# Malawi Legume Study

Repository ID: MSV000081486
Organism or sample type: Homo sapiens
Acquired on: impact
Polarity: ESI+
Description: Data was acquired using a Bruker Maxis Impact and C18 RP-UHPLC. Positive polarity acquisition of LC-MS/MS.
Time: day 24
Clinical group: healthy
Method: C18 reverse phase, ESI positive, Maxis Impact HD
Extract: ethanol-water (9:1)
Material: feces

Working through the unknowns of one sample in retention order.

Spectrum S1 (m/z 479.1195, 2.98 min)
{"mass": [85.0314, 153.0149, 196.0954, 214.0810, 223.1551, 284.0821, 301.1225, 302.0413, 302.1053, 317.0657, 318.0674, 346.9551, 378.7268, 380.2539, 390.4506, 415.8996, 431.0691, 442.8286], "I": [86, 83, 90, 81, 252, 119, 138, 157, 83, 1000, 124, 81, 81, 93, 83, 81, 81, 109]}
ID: Ion formula probably C22H23O12+. Likely class: Flavonoids. (p = 0.84).
Peak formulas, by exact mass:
284.0821: C20H12O2+•
302.0413: C15H10O7+•
317.0657: C16H13O7+ (loss of C6H10O5)

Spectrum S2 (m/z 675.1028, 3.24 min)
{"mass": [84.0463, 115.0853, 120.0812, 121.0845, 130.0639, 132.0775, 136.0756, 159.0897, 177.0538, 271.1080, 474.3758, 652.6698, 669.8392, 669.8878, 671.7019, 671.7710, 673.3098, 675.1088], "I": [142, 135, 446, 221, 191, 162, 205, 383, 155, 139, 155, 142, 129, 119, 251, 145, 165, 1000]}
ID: Low-mass fragments fit 120.0812 C8H10N+.

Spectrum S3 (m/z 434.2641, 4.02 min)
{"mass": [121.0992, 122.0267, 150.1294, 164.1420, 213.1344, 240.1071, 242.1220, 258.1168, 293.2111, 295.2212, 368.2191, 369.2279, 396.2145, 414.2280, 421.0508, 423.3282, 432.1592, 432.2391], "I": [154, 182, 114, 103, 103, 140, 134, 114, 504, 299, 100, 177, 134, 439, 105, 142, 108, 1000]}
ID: Not annotated.

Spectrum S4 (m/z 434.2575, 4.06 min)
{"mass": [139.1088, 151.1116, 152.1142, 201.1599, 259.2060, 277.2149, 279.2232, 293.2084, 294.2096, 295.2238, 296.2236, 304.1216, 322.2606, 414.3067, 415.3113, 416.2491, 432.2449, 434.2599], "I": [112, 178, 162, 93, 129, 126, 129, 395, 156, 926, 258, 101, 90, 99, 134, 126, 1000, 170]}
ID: Precursor loses H2O to 416.2491.
